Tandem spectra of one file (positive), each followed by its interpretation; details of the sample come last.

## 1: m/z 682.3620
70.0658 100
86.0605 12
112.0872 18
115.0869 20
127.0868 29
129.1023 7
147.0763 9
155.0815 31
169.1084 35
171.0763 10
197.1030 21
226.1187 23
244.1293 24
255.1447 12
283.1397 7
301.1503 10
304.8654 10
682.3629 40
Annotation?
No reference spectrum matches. No confident formula. Small ions: 171.0763 C7H11N2O3+, 169.1084 C7H13N4O+, 155.0815 C7H11N2O2+, 147.0763 C5H11N2O3+, 129.1023 C6H13N2O+, 127.0868 C6H11N2O+, 115.0869 C5H11N2O+, 112.0872 C5H10N3+, 86.0605 C4H8NO+, 70.0658 C4H8N+. Possible markers: 70.0658 (proline immonium). Retention time: 8.8 min. CE 35.

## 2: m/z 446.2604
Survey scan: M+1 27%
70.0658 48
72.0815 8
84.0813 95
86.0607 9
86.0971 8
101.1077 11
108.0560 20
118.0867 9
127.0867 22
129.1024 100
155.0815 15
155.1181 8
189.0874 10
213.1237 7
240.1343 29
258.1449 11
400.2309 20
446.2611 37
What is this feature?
Ion C19H36N5O7+, likely [M+H]+ of C19H35N5O7; structure open. Retention time: 8.8 min. CE 35.
Chance of each structure for C19H35N5O7 [M+H]+: CC(NC(=O)C(CCC(=O)O)NC(=O)C(N)CCCCN)C(=O)NC(C(=O)O)C(C)C (in silico), p=0.13; none of these, p=0.87
Peak formulas, by exact mass: 70.0658 = C4H8N+; 72.0815 = C4H10N+; 84.0813 = C5H10N+; 86.0607 = C4H8NO+; 86.0971 = C5H12N+; 101.1077 = C5H13N2+; 108.0560 = C5H6N3+; 118.0867 = C5H12NO2+; 127.0867 = C6H11N2O+; 129.1024 = C6H13N2O+; 155.0815 = C7H11N2O2+; 155.1181 = C8H15N2O+; 189.0874 = C7H13N2O4+; 213.1237 = C10H17N2O3+; 240.1343 = C11H18N3O3+; 258.1449 = C11H20N3O4+; 446.2611 = C19H36N5O7+ (precursor)

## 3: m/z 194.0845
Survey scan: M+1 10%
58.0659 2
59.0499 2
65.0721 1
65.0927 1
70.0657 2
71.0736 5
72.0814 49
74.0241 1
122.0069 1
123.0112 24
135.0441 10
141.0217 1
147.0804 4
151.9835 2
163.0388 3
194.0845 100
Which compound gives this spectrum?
Tentatively 3-[2-hydroxypropyl(methyl)amino]propane-1-sulfonic acid, CC(O)CN(C)CCCS(=O)(=O)O or a related isomer (C7H17NO4S, [M+H-H2O]+). Retention time: 8.8 min. CE 35.
Chance of each structure for C7H17NO4S [M+H-H2O]+: 3-[2-hydroxypropyl(methyl)amino]propane-1-sulfonic acid, CC(O)CN(C)CCCS(=O)(=O)O, p=0.27; C[N+](C)(CCO)CCCS(=O)(=O)[O-], p=0.03; none of these, p=0.70
Peak formulas, by exact mass: 59.0499 = C3H7O+; 70.0657 = C4H8N+; 72.0814 = C4H10N+; 123.0112 = C3H7O3S+ (loss of C4H9N); 194.0845 = C7H16NO3S+ (precursor)

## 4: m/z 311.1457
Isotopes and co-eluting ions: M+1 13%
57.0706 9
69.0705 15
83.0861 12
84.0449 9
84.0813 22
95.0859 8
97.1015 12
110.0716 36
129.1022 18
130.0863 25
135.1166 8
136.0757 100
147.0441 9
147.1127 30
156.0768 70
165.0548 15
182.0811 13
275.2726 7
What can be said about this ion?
Likely histidine, NC(Cc1c[nH]cn1)C(=O)O (C6H9N3O2, [2M+H]+). Likely class: Carboxylic acids and derivatives. This ion alone may not settle the call. Retention time: 8.8 min. CE 35.
Peak formulas, by exact mass: 57.0706 = C4H9+; 69.0705 = C5H9+; 83.0861 = C6H11+; 84.0449 = C4H6NO+; 84.0813 = C5H10N+; 95.0859 = C7H11+; 97.1015 = C7H13+; 110.0716 = C5H8N3+ histidine immonium; 129.1022 = C6H13N2O+; 130.0863 = C6H12NO2+; 136.0757 = C8H10NO+; 147.1127 = C6H15N2O2+; 156.0768 = C6H10N3O2+; 182.0811 = C9H12NO3+

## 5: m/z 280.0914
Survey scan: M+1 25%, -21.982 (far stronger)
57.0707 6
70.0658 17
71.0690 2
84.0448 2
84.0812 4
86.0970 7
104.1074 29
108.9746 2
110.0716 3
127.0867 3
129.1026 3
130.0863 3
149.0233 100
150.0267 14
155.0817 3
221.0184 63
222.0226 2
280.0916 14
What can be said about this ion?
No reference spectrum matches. No confident formula. Losses from the precursor: C3H9N to 221.0184. Small ions: 86.0970 C5H12N+, 70.0658 C4H8N+. Possible markers: 70.0658 (proline immonium). Retention time: 8.8 min. CE 35.

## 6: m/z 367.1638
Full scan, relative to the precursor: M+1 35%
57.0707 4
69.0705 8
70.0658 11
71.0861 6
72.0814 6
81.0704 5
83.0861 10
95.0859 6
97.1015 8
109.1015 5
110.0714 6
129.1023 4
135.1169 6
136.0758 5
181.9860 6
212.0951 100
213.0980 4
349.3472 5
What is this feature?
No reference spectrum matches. Formula candidates: C21H23N2O4+ (score 0.09, explains 76%). Small ions: 135.1169 C10H15+, 110.0714 C5H8N3+, 109.1015 C8H13+, 97.1015 C7H13+, 95.0859 C7H11+, 83.0861 C6H11+, 81.0704 C6H9+, 72.0814 C4H10N+, 71.0861 C5H11+, 70.0658 C4H8N+, 69.0705 C5H9+. Retention time: 8.8 min. CE 35.

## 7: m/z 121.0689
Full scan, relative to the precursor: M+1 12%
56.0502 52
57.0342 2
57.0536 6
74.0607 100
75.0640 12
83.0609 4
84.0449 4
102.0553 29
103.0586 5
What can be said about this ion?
Ion C4H10NO3+, likely [M+H]+ of C4H9NO3; structure open. Likely class: Carboxylic acids and derivatives. The selected precursor is its M+1 isotope peak. Retention time: 8.9 min. CE 35.

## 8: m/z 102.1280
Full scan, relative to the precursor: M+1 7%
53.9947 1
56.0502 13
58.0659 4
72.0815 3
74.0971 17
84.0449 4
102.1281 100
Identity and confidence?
Tentatively Triethylamine, CCN(CC)CC (C6H15N, [M+H]+). Likely class: Organonitrogen compounds. Retention time: 8.9 min. CE 35.
Chance of each structure for C6H15N [M+H]+: Triethylamine, CCN(CC)CC, p=0.53; none of these, p=0.47
Peak formulas, by exact mass: 58.0659 = C3H8N+ (loss of C3H8); 72.0815 = C4H10N+ (loss of C2H6); 74.0971 = C4H12N+ (loss of C2H4); 102.1281 = C6H16N+ (precursor)

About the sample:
Organism or sample type: Bacteroides thetaiotaomicron
MS platform: Thermo Q-Exactive HF
This injection: method: HILIC-HRMS; treatment: 13C-labelled inulin tracer; time: 24 h; strain: ATCC 29148; material: microbial cells; sample source: Bacteroides thetaiotaomicron cells
Study: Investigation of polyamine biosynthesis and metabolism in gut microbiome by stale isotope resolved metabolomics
